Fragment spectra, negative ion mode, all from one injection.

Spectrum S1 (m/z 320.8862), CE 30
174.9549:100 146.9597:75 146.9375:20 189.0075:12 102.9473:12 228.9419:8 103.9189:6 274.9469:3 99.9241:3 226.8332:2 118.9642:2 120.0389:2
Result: Reads as inorganic or metal-containing ion. It comes off at 9.9 min.

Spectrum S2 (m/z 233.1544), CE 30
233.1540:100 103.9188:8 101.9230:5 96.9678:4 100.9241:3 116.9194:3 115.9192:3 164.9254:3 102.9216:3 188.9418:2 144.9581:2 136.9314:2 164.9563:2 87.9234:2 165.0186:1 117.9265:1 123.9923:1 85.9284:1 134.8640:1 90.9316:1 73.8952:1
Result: Reads as inorganic or metal-containing ion. It comes off at 9.9 min.

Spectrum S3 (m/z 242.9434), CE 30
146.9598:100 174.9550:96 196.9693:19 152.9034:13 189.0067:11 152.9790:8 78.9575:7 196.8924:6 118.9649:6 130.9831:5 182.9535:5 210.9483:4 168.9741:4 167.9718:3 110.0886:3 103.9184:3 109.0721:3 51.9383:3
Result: Reads as inorganic or metal-containing ion. It comes off at 9.9 min.

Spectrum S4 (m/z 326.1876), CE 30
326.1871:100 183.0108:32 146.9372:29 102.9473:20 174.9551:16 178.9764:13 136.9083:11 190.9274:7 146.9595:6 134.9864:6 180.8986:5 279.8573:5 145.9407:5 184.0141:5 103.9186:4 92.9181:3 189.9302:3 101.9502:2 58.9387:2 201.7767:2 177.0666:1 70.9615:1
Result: Tentative composition C18H29O3S-. What was isolated is the M+1 isotope of that ion. It comes off at 10.0 min.

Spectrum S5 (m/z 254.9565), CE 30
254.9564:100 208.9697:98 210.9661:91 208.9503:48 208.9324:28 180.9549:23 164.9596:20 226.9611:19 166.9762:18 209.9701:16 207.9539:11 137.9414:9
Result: Reads as inorganic or metal-containing ion. It comes off at 10.0 min.

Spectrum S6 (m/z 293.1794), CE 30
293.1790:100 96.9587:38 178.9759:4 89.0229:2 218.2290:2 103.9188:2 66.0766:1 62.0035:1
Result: Tentative composition C14H29O4S-. It comes off at 10.0 min.

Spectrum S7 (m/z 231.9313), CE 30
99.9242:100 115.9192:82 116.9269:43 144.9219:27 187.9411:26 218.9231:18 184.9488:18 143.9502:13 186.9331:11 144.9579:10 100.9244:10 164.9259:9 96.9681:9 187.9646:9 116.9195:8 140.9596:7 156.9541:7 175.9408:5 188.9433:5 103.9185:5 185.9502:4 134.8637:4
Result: Reads as inorganic or metal-containing ion. It comes off at 10.0 min.

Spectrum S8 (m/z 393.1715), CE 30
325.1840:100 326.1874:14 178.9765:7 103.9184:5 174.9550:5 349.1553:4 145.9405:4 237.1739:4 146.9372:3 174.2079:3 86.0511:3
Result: Tentative composition C19H30NaO5S-. This ion alone may not settle the call. It comes off at 10.0 min.

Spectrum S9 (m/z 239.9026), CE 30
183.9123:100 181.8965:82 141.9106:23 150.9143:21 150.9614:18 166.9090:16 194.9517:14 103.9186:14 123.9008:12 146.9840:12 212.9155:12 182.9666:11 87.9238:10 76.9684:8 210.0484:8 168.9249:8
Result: Reads as inorganic or metal-containing ion. It comes off at 10.0 min.

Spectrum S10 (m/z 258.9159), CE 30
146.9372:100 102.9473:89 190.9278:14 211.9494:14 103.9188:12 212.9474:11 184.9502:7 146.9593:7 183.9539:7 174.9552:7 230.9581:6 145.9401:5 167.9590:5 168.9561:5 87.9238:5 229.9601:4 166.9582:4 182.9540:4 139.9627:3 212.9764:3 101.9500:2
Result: Reads as inorganic or metal-containing ion. It comes off at 10.0 min.

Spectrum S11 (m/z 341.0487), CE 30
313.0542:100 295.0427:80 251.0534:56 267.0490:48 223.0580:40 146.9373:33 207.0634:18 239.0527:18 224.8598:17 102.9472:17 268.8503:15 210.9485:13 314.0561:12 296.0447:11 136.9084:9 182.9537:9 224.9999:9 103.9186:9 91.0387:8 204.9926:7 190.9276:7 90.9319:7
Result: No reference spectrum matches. No confident formula. Mass differences fit CO to 313.0542, C2H2O3 to 267.0490. It comes off at 10.1 min.

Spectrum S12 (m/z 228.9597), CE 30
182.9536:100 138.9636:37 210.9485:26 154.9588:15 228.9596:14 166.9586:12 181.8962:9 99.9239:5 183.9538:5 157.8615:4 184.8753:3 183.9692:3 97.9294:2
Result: Reads as inorganic or metal-containing ion. It comes off at 10.1 min.

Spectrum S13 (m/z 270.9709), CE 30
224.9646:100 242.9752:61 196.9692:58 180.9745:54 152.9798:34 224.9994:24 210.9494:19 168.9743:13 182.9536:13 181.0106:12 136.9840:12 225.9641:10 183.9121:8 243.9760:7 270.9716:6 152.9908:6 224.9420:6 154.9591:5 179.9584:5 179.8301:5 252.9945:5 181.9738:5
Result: Reads as inorganic or metal-containing ion. It comes off at 10.1 min.

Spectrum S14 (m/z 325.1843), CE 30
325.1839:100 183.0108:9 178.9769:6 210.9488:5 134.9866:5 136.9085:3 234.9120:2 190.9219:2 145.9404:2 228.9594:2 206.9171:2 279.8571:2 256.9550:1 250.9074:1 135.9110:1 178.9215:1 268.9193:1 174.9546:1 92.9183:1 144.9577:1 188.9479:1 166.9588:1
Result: Tentative composition C18H29O3S-. It comes off at 10.2 min.

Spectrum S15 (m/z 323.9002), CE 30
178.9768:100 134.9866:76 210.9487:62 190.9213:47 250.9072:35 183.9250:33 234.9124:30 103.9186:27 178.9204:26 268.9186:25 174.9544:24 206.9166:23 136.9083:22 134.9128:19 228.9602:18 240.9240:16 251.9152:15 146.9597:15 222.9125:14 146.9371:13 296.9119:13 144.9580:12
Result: Reads as inorganic or metal-containing ion. It comes off at 10.2 min.

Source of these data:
Source given for the study: Reticulitermes speratus
Mass spectrometer: Q Exactive
This injection: isolate: WMC_MT552; organism: Reticulitermes speratus; tissue: Worker midgut content
